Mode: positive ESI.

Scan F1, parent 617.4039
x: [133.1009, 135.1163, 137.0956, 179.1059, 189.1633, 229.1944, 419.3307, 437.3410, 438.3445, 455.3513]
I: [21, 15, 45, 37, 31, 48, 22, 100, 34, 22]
label: ["C10H13+", "C10H15+", "C9H13O+", "C11H15O2+", "C14H21+", "C17H25+", "C30H43O+", "C30H45O2+", null, "C30H47O3+"]
ID: Best ion formula, uncertain: C36H57O8+. Estimated probability 0.81. Elutes at 438 s.

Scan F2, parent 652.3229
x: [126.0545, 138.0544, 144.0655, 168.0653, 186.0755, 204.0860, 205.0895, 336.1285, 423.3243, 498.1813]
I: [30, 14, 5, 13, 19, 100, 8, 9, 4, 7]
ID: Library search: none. Formula: undetermined. Small ions: 168.0653 C8H10NO3+, 144.0655 C6H10NO3+. Elutes at 428 s.

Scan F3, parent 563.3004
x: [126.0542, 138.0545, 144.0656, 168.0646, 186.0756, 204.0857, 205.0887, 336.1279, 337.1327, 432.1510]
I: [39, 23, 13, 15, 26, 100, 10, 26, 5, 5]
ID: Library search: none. Formula: undetermined. Small ions: 144.0656 C6H10NO3+, 138.0545 C7H8NO2+. Elutes at 435 s.

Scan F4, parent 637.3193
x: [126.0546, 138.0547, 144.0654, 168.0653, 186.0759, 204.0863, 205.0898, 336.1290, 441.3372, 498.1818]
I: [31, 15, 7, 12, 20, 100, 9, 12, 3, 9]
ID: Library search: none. Formula: undetermined. Small ions: 168.0653 C8H10NO3+, 144.0654 C6H10NO3+, 138.0547 C7H8NO2+, 126.0546 C6H8NO2+. Elutes at 441 s.

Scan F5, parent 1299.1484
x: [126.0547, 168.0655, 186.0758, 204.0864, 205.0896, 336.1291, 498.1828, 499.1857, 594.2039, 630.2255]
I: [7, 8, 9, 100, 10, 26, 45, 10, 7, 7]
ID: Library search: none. Formula: undetermined. Small ions: 168.0655 C8H10NO3+, 126.0547 C6H8NO2+. Elutes at 440 s.

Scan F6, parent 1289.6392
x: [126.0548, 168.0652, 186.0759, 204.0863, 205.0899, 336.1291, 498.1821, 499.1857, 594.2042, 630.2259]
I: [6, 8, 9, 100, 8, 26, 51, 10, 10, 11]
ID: Best ion formula, uncertain: C62H99N2O26+. The selected precursor is its M+2 isotope peak. Estimated probability 0.76. Elutes at 442 s.

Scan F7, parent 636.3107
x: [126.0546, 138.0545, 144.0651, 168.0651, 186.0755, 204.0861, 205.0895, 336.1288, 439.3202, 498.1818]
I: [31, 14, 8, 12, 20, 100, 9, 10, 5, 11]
label: ["C6H8NO2+", "C7H8NO2+", "C6H10NO3+", "C8H10NO3+", "C8H12NO4+", "C8H14NO5+", null, "C13H22NO9+", "C29H43O3+", "C22H30N2O11+•"]
ID: Best ion formula, uncertain: C31H46N3O11+. Estimated probability 0.51. Elutes at 429 s.

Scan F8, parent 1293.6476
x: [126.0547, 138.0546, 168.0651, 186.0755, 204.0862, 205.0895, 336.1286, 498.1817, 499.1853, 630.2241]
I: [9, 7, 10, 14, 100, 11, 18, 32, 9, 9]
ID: Ion formula C61H99N2O27+; adduct and structure open. The selected precursor is its M+2 isotope peak. Estimated probability 0.96. Elutes at 424 s.

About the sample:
Sample origin: Melophlus (sponge)
Run details: method: C18 reversed phase, positive ESI, Bruker ImpactII Qq-TOF; extract: dichloromethane-methanol (1:1); setting: Guam; material: frozen sponge tissue
Dataset: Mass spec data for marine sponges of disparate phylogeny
